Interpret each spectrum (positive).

{"Id": "S1", "PrecursorMz": 298.2225, "ChargeState": "1+", "mz": [87.045, 89.061, 100.850, 103.077, 107.115, 133.088, 165.854, 244.217, 253.168, 253.884, 274.880, 275.870, 288.709], "y": [19.5, 83.3, 16.2, 100.0, 13.8, 30.8, 17.2, 16.6, 23.8, 28.1, 17.5, 26.4, 15.4], "ion": ["C4H7O2+", "C4H9O2+", "", "C5H11O2+", "", "", "", "", "", "", "", "", ""]}
-> C13H32NO6+; most likely C13H28O6 as [M+NH4]+. No structure assigned. A better scan would help confirm this. Elutes at 0.3 min.

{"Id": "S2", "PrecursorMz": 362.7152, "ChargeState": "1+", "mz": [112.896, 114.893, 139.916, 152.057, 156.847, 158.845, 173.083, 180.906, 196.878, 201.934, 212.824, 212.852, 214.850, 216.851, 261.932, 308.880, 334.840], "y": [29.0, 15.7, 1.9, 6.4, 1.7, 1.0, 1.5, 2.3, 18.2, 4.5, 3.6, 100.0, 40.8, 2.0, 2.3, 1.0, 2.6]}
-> Reads as inorganic or metal-containing ion. Elutes at 0.3 min.

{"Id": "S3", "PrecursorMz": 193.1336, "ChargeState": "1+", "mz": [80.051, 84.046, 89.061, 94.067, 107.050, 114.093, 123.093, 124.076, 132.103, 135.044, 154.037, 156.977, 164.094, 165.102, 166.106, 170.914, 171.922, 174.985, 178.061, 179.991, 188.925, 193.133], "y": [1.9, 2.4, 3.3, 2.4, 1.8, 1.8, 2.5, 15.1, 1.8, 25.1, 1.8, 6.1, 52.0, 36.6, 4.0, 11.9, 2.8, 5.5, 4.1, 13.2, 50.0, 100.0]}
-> C11H17N2O+; most likely C11H16N2O as [M+H]+. No structure assigned. Elutes at 0.3 min.

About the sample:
Species: Homo sapiens
Instrument: Q Exactive
Preparation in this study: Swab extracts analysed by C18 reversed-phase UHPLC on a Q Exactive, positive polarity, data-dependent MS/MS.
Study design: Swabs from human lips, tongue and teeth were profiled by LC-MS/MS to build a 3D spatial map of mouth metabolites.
Method: C18 RP-UHPLC, Q Exactive, positive mode
Material: mouth swab
Title: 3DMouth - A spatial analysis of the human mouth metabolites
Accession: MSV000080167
